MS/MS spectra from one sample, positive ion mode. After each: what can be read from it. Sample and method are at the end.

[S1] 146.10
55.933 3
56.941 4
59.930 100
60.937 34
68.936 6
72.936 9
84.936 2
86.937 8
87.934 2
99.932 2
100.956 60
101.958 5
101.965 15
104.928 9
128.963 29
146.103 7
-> Likely inorganic or metal-containing ion. Retention time: 13.0 min.

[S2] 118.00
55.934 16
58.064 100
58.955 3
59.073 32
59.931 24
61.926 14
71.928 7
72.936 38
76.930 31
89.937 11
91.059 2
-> Likely inorganic or metal-containing ion. Retention time: 13.1 min.

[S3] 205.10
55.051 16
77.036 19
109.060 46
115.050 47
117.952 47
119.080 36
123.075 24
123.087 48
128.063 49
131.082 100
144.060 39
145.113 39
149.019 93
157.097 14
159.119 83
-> Formula: undetermined. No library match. Retention time: 13.1 min.

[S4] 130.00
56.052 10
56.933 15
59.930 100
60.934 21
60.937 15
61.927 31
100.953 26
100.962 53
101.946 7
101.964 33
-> Likely inorganic or metal-containing ion. Retention time: 13.1 min.

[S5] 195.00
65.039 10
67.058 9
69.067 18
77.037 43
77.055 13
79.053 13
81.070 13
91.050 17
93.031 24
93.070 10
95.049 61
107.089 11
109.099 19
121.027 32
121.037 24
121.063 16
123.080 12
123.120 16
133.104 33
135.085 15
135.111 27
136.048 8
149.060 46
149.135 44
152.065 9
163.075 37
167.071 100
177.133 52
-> Formula: undetermined. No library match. Retention time: 13.1 min.

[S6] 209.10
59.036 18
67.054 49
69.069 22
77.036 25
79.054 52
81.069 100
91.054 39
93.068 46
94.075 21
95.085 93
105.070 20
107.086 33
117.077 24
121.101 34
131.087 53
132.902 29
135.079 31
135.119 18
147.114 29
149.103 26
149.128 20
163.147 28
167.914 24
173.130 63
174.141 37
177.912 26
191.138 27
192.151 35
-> Likely inorganic or metal-containing ion. A better scan would help confirm this. Retention time: 13.1 min.

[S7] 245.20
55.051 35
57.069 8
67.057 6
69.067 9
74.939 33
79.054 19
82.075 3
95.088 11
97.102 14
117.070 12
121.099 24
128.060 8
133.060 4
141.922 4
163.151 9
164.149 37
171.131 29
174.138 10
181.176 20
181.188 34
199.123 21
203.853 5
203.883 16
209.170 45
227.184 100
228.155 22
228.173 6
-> Likely inorganic or metal-containing ion. A better scan would help confirm this. Retention time: 13.1 min.

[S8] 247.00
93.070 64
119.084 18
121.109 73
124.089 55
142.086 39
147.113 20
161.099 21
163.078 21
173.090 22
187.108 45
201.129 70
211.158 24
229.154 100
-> Formula: undetermined. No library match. Retention time: 13.1 min.

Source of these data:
Organism: Mus musculus
Acquired on: ABI Sciex 5600 TripleTOF
Sample metadata: treatment: PCB126; material: serum; genotype: wild type; chromatography: Reversed phase; ACQUITY UPLC BEH C18 (100 x 2.1mm,1.7um)
Study: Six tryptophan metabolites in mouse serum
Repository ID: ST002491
